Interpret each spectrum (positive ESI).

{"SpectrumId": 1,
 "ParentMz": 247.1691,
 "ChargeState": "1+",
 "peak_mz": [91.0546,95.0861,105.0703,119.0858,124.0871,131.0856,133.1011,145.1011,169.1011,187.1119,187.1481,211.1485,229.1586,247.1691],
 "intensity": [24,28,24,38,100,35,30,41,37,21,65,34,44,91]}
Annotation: Ion formula C16H23O2+; adduct and structure open. Estimated probability 1.00. Elutes at 541 s.
Peak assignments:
91.0546 C7H7+
95.0861 C7H11+
105.0703 C8H9+
119.0858 C9H11+
131.0856 C10H11+
133.1011 C10H13+
145.1011 C11H13+
169.1011 C13H13+ (C3H10O2 lost)
187.1119 C13H15O+ (C3H8O lost)
187.1481 C14H19+ (C2H4O2 lost)
211.1485 C16H19+ (2 H2O lost)
229.1586 C16H21O+ (H2O lost)
247.1691 precursor

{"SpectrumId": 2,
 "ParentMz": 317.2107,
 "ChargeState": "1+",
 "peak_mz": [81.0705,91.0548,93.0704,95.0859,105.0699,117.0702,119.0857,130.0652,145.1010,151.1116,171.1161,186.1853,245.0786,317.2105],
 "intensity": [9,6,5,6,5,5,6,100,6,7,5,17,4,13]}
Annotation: Ion formula C20H29O3+; adduct and structure open. Some main peaks are unassigned, so the spectrum may be mixed. Elutes at 543 s.

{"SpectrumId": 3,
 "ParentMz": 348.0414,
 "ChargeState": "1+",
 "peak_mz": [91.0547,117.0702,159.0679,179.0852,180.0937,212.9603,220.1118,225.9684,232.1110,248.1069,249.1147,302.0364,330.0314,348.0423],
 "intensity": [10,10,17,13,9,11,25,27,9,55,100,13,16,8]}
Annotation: Neutral losses: H2O to 330.0314, CH2O2 to 302.0364. Low-mass fragments fit 117.0702 C9H9+, 91.0547 C7H7+. Elutes at 546 s.

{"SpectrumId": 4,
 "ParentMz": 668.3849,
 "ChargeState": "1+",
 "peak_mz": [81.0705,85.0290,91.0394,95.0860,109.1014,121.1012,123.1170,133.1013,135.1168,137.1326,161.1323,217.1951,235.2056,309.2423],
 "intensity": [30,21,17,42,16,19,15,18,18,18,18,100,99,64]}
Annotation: Tentative composition C31H58NO14+. Elutes at 547 s.
Peak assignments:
81.0705 C6H9+
85.0290 C4H5O2+
91.0394 C3H7O3+
95.0860 C7H11+
109.1014 C8H13+
121.1012 C9H13+
123.1170 C9H15+
133.1013 C10H13+
135.1168 C10H15+
137.1326 C10H17+
161.1323 C12H17+
217.1951 C16H25+
235.2056 C16H27O+
309.2423 C19H33O3+

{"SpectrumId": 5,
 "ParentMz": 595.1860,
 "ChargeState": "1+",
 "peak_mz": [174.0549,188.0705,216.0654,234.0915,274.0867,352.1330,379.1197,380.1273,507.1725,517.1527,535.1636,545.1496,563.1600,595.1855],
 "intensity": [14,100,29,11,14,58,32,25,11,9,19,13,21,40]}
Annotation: Likely formula C37H26N2O6 ([M+H]+, ion C37H27N2O6+). Estimated probability 0.80. Elutes at 550 s.
Peak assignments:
174.0549 C10H8NO2+
188.0705 C11H10NO2+
216.0654 C12H10NO3+
234.0915 C16H12NO+
274.0867 C18H12NO2+
352.1330 C24H18NO2+
379.1197 C25H17NO3+•
380.1273 C25H18NO3+
507.1725 C34H23N2O3+ (C3H4O3 lost)
545.1496 C36H21N2O4+ (CH6O2 lost)
563.1600 C36H23N2O5+ (CH4O lost)
595.1855 precursor

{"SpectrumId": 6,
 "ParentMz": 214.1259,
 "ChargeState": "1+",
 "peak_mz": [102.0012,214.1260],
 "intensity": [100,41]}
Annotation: Likely Octhilinone, CCCCCCCCn1sccc1=O (C11H19NOS, [M+H]+). This scan alone may not settle the call. Estimated probability 0.88. Elutes at 552 s.
Ranked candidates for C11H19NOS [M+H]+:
Octhilinone, CCCCCCCCn1sccc1=O: 88%
something else: 12%
Peak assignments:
102.0012 C3H4NOS+
214.1260 precursor

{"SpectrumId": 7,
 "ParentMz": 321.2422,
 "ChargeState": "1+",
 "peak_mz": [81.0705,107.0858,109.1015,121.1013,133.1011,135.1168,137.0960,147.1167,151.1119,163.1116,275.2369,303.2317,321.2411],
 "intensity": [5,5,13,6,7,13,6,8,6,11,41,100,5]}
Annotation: [M+H]+ of C20H32O3; a weak lead is 12,15-Epoxy-13,14-dimethyloctadeca-12,14,16-trienoic acid, CC=Cc1oc(CCCCCCCCCCC(=O)O)c(C)c1C or something close to it. Estimated probability 0.58. Elutes at 553 s.
Ranked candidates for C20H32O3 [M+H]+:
12,15-Epoxy-13,14-dimethyloctadeca-12,14,16-trienoic acid, CC=Cc1oc(CCCCCCCCCCC(=O)O)c(C)c1C: 58%
6-Oxocativic acid, CC1=CC(=O)C2C(C)(C)CCCC2(C)C1CCC(C)CC(=O)O: 6%
something else: 36%
Peak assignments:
81.0705 C6H9+
107.0858 C8H11+
109.1015 C8H13+
121.1013 C9H13+
133.1011 C10H13+
135.1168 C10H15+
137.0960 C9H13O+
147.1167 C11H15+
151.1119 C10H15O+
163.1116 C11H15O+
275.2369 C19H31O+ (CH2O2 lost)
303.2317 C20H31O2+ (H2O lost)
321.2411 precursor

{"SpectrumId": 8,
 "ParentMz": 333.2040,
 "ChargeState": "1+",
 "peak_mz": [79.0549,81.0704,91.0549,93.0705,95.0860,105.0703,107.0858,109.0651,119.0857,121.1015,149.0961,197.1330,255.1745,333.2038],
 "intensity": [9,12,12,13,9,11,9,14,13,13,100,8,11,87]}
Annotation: Low-mass fragments fit 149.0961 C10H13O+, 121.1015 C9H13+, 119.0857 C9H11+, 109.0651 C7H9O+, 107.0858 C8H11+, 105.0703 C8H9+, 95.0860 C7H11+, 93.0705 C7H9+, 91.0549 C7H7+, 81.0704 C6H9+, 79.0549 C6H7+. Tentative formulas, best first: C18H30NaO4+ (100% of fragment height). Elutes at 554 s.

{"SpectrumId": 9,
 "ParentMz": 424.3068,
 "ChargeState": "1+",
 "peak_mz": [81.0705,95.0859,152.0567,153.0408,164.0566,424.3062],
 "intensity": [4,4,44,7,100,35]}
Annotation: Tentative composition C25H38N5O+. Estimated probability 0.54. Elutes at 557 s.
Ranked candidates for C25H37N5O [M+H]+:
C=C1CCCC2C1(C)CCC(C)C2(C)CCC1(C)CCn2cnc3ncnc(c32)N1O: 17%
C=C1CCC2C(C)(C)CCCC2(C)C1CCC(C)=CCn1c(=O)[nH]c2ncnc(N)c21 (in silico): 6%
something else: 77%
Peak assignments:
81.0705 C6H9+
95.0859 C7H11+
152.0567 C5H6N5O+
164.0566 C6H6N5O+
424.3062 precursor

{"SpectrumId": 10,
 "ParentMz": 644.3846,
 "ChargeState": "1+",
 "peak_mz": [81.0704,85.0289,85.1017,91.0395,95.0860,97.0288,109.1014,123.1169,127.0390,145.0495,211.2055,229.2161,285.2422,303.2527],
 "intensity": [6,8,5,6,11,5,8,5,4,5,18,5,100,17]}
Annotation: Tentative composition C29H58NO14+. Elutes at 559 s.
Peak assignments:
81.0704 C6H9+
85.0289 C4H5O2+
85.1017 C6H13+
91.0395 C3H7O3+
95.0860 C7H11+
97.0288 C5H5O2+
109.1014 C8H13+
123.1169 C9H15+
127.0390 C6H7O3+
145.0495 C6H9O4+
211.2055 C14H27O+
229.2161 C14H29O2+
285.2422 C17H33O3+
303.2527 C17H35O4+

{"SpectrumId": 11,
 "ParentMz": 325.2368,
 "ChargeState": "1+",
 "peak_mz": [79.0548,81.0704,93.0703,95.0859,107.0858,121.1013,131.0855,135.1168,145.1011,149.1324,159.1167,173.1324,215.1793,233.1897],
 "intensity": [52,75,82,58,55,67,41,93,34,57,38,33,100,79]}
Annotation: Likely the lipid MG 16:3 (C19H32O4, [M+H]+). Estimated probability 0.88. Elutes at 560 s.
Peak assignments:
79.0548 C6H7+
81.0704 C6H9+
93.0703 C7H9+
95.0859 C7H11+
107.0858 C8H11+
121.1013 C9H13+
131.0855 C10H11+
135.1168 C10H15+
145.1011 C11H13+
149.1324 C11H17+
159.1167 C12H15+
173.1324 C13H17+
215.1793 C16H23+
233.1897 C16H25O+ (C3H8O3 lost)

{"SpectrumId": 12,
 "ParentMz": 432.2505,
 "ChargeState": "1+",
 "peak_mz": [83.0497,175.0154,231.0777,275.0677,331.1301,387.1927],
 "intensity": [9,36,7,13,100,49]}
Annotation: Neutral losses: C2H7N to 387.1927. Tentative formulas, best first: C21H39NO6P+ (97% of fragment height). Top candidate: [M+H]+ of C21H38NO6P. Under C21H39NO6P+: peaks explained: 387.1927 C19H32O6P+, 331.1301 C15H24O6P+, 275.0677 C11H16O6P+, 231.0777 C10H16O4P+, 175.0154 C6H8O4P+, 83.0497 C5H7O+. Elutes at 562 s.

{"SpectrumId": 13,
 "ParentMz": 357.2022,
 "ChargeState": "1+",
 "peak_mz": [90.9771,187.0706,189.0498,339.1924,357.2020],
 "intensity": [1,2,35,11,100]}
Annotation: Tentative composition C20H30NaO4+. This ion alone may not settle the call. Elutes at 562 s.

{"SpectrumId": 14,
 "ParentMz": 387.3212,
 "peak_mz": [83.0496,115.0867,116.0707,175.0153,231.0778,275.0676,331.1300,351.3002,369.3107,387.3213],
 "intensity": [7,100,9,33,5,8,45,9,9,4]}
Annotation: [M+H]+ of C21H42N2O4; a weak lead is 3-hydroxyhexadecanoyl ornithine, CCCCCCCCCCCCCC(O)CC(=O)NC(CCCN)C(=O)O or something close to it. Likely class: Carboxylic acids and derivatives. Estimated probability 0.64. Elutes at 562 s.
Ranked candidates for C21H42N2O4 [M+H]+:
3-hydroxyhexadecanoyl ornithine, CCCCCCCCCCCCCC(O)CC(=O)NC(CCCN)C(=O)O: 19%
something else: 81%
Peak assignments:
83.0496 C5H7O+
115.0867 C5H11N2O+
116.0707 C5H10NO2+
351.3002 C21H39N2O2+ (2 H2O lost)
369.3107 C21H41N2O3+ (H2O lost)
387.3213 precursor

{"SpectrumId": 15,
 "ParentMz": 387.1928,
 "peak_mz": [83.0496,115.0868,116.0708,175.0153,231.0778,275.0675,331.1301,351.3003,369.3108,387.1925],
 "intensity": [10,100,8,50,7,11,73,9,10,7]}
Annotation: Tentative composition C21H27N2O5+. This scan alone may not settle the call. Estimated probability 0.69. Elutes at 564 s.
Peak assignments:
83.0496 C5H7O+
115.0868 C5H11N2O+
116.0708 C5H10NO2+
275.0675 C13H11N2O5+
331.1301 C17H19N2O5+ (C4H8 lost)
387.1925 precursor

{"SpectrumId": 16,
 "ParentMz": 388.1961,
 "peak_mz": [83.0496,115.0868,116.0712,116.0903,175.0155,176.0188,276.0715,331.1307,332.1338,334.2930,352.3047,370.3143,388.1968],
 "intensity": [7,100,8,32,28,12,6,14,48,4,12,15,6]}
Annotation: Neutral losses: C4H8 to 332.1338. Low-mass fragments fit 116.0712 C5H10NO2+, 115.0868 C5H11N2O+, 83.0496 C5H7O+. Elutes at 565 s.

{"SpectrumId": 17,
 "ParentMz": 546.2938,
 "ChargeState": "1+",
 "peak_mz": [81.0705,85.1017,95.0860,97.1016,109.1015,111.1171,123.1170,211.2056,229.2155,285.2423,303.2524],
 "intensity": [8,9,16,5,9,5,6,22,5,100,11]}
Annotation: A weak lead: SQMG 14:0, C23H44O11S, [M+NH4]+. Estimated probability 0.67. Elutes at 566 s.
Peak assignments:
81.0705 C6H9+
85.1017 C6H13+
95.0860 C7H11+
97.1016 C7H13+
109.1015 C8H13+
111.1171 C8H15+
123.1170 C9H15+
211.2056 C14H27O+
229.2155 C14H29O2+
285.2423 C17H33O3+
303.2524 C17H35O4+

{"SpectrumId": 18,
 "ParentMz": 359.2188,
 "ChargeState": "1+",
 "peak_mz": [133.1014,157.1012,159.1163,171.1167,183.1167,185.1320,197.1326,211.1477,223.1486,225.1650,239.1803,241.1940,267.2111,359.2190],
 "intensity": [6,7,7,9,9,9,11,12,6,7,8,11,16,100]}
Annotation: Tentative composition C20H32NaO4+. Estimated probability 0.89. Elutes at 568 s.
Peak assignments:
133.1014 C10H13+
157.1012 C12H13+
159.1163 C12H15+
171.1167 C13H15+
183.1167 C14H15+
185.1320 C14H17+
197.1326 C15H17+
223.1486 C17H19+
225.1650 C17H21+
239.1803 C18H23+
267.2111 C20H27+ (H5NaO4 lost)
359.2190 precursor

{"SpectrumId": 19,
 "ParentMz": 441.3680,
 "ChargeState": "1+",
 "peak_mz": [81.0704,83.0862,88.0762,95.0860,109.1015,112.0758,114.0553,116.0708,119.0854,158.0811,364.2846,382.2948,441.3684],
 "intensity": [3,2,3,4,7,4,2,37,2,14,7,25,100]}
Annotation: Tentative composition C25H49N2O4+. Estimated probability 0.69. Elutes at 570 s.
Peak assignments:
81.0704 C6H9+
83.0862 C6H11+
88.0762 C4H10NO+
95.0860 C7H11+
109.1015 C8H13+
112.0758 C6H10NO+
114.0553 C5H8NO2+
116.0708 C5H10NO2+
119.0854 C9H11+
158.0811 C7H12NO3+
364.2846 C22H38NO3+ (C3H11NO lost)
382.2948 C22H40NO4+ (C3H9N lost)
441.3684 precursor

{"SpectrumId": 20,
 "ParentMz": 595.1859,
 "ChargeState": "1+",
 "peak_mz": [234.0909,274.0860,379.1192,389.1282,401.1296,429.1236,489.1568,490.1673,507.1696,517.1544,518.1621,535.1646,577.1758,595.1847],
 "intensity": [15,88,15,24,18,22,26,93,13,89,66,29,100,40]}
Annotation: Likely formula C37H26N2O6 ([M+H]+, ion C37H27N2O6+). Likely class: Indoles and derivatives. Estimated probability 0.88. Elutes at 572 s.
Peak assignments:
234.0909 C16H12NO+
274.0860 C18H12NO2+
379.1192 C22H19O6+
389.1282 C26H17N2O2+
401.1296 C27H17N2O2+
429.1236 C28H17N2O3+
489.1568 C31H23NO5+•
490.1673 C34H22N2O2+•
507.1696 C34H23N2O3+ (C3H4O3 lost)
517.1544 C35H21N2O3+ (C2H6O3 lost)
518.1621 C32H24NO6+ (C5H3N lost)
535.1646 C35H23N2O4+ (C2H4O2 lost)
577.1758 C37H25N2O5+ (H2O lost)
595.1847 precursor

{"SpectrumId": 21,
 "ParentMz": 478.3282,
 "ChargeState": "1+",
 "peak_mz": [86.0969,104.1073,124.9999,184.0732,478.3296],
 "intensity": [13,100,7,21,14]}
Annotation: Likely the lipid LPC O-16:2 (C24H48NO6P, [M+H]+). Estimated probability 0.80. Elutes at 575 s.
Peak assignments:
86.0969 C5H12N+
104.1073 C5H14NO+
124.9999 C2H6O4P+
184.0732 C5H15NO4P+
478.3296 precursor

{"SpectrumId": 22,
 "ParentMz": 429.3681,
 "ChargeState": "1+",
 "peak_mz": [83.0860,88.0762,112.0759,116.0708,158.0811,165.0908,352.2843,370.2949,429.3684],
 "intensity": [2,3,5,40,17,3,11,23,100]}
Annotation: Tentative composition C24H49N2O4+. Likely class: Carboxylic acids and derivatives. Estimated probability 0.69. Elutes at 575 s.
Peak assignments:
83.0860 C6H11+
88.0762 C4H10NO+
112.0759 C6H10NO+
116.0708 C5H10NO2+
158.0811 C7H12NO3+
165.0908 C10H13O2+
352.2843 C21H38NO3+ (C3H11NO lost)
370.2949 C21H40NO4+ (C3H9N lost)
429.3684 precursor

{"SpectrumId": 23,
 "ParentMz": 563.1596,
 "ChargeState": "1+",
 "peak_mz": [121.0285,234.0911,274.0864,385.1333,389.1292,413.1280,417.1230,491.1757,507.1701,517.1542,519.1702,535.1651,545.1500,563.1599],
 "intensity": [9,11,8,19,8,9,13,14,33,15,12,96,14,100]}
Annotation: Tentative composition C36H23N2O5+. Estimated probability 0.62. Elutes at 577 s.
Peak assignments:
121.0285 C7H5O2+
234.0911 C16H12NO+
274.0864 C18H12NO2+
385.1333 C27H17N2O+
389.1292 C26H17N2O2+
413.1280 C28H17N2O2+
417.1230 C27H17N2O3+
491.1757 C34H23N2O2+ (C2O3 lost)
507.1701 C34H23N2O3+ (C2O2 lost)
517.1542 C35H21N2O3+ (CH2O2 lost)
519.1702 C35H23N2O3+ (CO2 lost)
535.1651 C35H23N2O4+ (CO lost)
545.1500 C36H21N2O4+ (H2O lost)
563.1599 precursor

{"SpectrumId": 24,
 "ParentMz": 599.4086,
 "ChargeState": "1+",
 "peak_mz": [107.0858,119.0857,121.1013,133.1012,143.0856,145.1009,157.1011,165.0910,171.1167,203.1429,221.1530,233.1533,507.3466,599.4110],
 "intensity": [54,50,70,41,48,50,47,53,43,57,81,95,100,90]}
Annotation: Tentative composition C40H55O4+. Estimated probability 0.79. Elutes at 583 s.
Peak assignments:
107.0858 C8H11+
119.0857 C9H11+
121.1013 C9H13+
133.1012 C10H13+
143.0856 C11H11+
145.1009 C11H13+
157.1011 C12H13+
165.0910 C10H13O2+
171.1167 C13H15+
203.1429 C14H19O+
221.1530 C14H21O2+
233.1533 C15H21O2+
507.3466 C33H47O4+ (C7H8 lost)
599.4110 precursor

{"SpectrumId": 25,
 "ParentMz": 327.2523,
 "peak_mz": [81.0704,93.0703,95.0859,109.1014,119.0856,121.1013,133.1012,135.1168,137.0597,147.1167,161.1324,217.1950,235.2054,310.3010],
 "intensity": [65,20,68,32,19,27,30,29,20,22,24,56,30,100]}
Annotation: Ion formula C19H35O4+; adduct and structure open. Estimated probability 1.00. Elutes at 583 s.
Peak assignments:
81.0704 C6H9+
93.0703 C7H9+
95.0859 C7H11+
109.1014 C8H13+
119.0856 C9H11+
121.1013 C9H13+
133.1012 C10H13+
135.1168 C10H15+
137.0597 C8H9O2+
147.1167 C11H15+
161.1324 C12H17+
217.1950 C16H25+
235.2054 C16H27O+ (C3H8O3 lost)

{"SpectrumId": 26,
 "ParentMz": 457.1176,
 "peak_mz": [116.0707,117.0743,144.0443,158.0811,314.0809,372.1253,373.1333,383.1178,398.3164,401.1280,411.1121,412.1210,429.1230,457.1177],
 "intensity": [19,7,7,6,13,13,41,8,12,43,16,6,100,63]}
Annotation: Likely formula C29H16N2O4 ([M+H]+, ion C29H17N2O4+). Estimated probability 0.78. Elutes at 585 s.
Peak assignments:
144.0443 C9H6NO+
314.0809 C20H12NO3+
372.1253 C26H16N2O+•
373.1333 C26H17N2O+ (C3O3 lost)
383.1178 C27H15N2O+ (C2H2O3 lost)
401.1280 C27H17N2O2+ (C2O2 lost)
411.1121 C28H15N2O2+ (CH2O2 lost)
429.1230 C28H17N2O3+ (CO lost)
457.1177 precursor

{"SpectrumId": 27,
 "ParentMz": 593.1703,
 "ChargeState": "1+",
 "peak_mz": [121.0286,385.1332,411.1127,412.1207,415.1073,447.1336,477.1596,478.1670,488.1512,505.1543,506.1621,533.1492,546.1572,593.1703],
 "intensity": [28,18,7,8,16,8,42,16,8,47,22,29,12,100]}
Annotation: Neutral losses: C2H4O2 to 533.1492. Tentative formulas, best first: C37H25N2O6+ (97% of fragment height). Elutes at 587 s.

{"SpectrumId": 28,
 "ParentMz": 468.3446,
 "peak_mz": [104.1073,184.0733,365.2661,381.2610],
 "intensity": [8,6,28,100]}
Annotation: Ion formula C23H51NO6P+; adduct and structure open. Elutes at 589 s.

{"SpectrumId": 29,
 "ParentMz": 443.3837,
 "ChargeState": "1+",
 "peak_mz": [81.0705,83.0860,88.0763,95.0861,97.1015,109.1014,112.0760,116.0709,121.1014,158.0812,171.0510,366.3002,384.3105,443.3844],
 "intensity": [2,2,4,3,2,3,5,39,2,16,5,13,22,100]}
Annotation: Neutral losses: C3H9N to 384.3105. Tentative formulas, best first: C25H51N2O4+ (84% of fragment height). Top candidate: [M+H]+ of C25H50N2O4. Under C25H51N2O4+: fragment formulas: 384.3105 C22H42NO4+, 366.3002 C22H40NO3+, 158.0812 C7H12NO3+, 121.1014 C9H13+, 116.0709 C5H10NO2+, 112.0760 C6H10NO+, 109.1014 C8H13+, 97.1015 C7H13+, 95.0861 C7H11+, 88.0763 C4H10NO+, 83.0860 C6H11+, 81.0705 C6H9+. Elutes at 593 s.

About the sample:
Source given for the study: environmental samples
Mass spectrometer: Q Exactive
Preparation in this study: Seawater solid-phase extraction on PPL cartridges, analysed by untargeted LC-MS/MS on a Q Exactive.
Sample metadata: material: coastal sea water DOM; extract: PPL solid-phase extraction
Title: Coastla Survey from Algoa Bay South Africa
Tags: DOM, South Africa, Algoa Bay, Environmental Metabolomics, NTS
